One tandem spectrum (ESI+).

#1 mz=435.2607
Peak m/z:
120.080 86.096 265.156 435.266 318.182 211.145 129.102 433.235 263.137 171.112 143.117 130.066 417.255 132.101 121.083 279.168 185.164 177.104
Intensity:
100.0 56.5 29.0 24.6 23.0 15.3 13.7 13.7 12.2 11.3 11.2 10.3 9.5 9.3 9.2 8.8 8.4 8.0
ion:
[C8H10N+] [C5H12N+] - - - - [C6H13N2O+] - [C14H19N2O3+] [C8H15N2O2+] [C7H15N2O+] - - [C6H14NO2+] - - [C10H21N2O+] -
Assignment: Tentative composition C22H35N4O5+. Estimated probability 0.60. RT 3.4 min.

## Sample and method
Sample origin: Mus musculus
Mass spectrometer: maXis
Preparation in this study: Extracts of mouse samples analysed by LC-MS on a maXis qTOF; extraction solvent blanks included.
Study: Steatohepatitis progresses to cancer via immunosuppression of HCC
